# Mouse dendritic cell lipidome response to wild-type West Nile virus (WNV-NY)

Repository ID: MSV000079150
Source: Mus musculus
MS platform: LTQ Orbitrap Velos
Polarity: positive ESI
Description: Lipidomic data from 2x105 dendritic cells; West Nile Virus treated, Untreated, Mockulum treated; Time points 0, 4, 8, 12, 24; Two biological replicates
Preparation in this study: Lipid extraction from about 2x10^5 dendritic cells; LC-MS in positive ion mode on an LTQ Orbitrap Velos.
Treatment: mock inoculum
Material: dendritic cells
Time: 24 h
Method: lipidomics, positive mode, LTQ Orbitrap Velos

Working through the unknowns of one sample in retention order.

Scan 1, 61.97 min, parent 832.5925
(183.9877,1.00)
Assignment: Ion formula probably C48H83NO8P+.

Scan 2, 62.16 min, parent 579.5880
(310.3131,1.00) [C20H40NO+], (296.2975,0.99) [C19H38NO+], (309.3292,0.14) [C20H41N2+], (295.3136,0.13) [C19H39N2+], (313.3239,0.12) [C19H41N2O+], (327.3397,0.11) [C20H43N2O+], (282.2817,0.08) [C18H36NO+], (324.3289,0.06) [C21H42NO+]
Assignment: [M+H]+ of C37H74N2O2; a weak lead is N-[2-(heptadecanoylamino)ethyl]octadecanamide, CCCCCCCCCCCCCCCCCC(=O)NCCNC(=O)CCCCCCCCCCCCCCCC or something close to it. Confidence 0.52.
Candidates for C37H74N2O2 [M+H]+, with the chance of each: N-[2-(heptadecanoylamino)ethyl]octadecanamide, CCCCCCCCCCCCCCCCCC(=O)NCCNC(=O)CCCCCCCCCCCCCCCC, p=0.43; not listed, p=0.57

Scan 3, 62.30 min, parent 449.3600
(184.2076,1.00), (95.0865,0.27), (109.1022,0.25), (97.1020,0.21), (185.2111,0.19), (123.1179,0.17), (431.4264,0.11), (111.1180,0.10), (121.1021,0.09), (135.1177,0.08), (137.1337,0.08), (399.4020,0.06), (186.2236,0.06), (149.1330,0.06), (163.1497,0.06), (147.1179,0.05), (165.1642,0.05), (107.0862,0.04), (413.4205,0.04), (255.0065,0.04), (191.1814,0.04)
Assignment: By mass alone: 163.1497 C12H19+, 147.1179 C11H15+, 137.1337 C10H17+, 135.1177 C10H15+, 123.1179 C9H15+, 121.1021 C9H13+, 111.1180 C8H15+, 109.1022 C8H13+, 97.1020 C7H13+, 95.0865 C7H11+. Tentative formulas, best first: C27H49N2OS+ (73% of fragment height). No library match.

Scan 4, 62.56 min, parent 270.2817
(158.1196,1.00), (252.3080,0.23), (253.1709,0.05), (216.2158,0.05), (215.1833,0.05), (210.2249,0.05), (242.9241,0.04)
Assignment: Ion formula probably C17H36NO+. Some main peaks are unassigned, so the spectrum may be mixed.

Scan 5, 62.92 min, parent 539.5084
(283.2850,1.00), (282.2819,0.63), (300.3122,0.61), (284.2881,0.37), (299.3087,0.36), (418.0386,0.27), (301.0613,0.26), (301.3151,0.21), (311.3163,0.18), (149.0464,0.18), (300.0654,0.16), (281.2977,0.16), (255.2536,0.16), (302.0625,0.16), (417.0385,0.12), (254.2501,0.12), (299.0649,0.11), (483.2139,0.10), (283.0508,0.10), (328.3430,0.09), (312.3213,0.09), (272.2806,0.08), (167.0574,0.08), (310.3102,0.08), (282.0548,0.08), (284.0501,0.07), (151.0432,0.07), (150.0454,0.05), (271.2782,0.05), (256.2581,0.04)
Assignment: Ion formula probably C34H67O4+. This spectrum alone may not be enough to confirm it. Some main peaks are unassigned, so the spectrum may be mixed.

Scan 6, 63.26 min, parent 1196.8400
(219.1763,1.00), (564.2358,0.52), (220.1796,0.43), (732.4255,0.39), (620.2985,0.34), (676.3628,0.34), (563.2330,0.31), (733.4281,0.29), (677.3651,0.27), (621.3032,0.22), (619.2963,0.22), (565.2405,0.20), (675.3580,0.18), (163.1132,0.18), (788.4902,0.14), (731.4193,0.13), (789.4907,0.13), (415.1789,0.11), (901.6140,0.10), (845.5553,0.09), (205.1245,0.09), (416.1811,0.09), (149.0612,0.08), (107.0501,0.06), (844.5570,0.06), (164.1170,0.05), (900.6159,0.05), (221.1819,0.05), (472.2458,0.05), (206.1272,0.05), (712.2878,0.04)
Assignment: By mass alone: 163.1132 C11H15O+, 107.0501 C7H7O+. Formula: undetermined. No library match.

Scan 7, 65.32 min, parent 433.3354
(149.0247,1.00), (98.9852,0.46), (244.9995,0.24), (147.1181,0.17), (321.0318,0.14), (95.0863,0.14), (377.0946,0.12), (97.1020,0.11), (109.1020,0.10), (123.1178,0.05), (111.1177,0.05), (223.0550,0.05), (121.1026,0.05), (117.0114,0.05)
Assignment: By mass alone: 147.1181 C11H15+, 123.1178 C9H15+, 111.1177 C8H15+, 109.1020 C8H13+, 97.1020 C7H13+, 95.0863 C7H11+. Formula: undetermined. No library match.

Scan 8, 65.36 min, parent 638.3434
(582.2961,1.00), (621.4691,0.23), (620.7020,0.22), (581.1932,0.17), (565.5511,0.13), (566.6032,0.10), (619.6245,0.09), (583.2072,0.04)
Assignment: Ion formula probably C33H54NO7P2+. This ion alone may not settle the call. Some main peaks are unassigned, so the spectrum may be mixed.
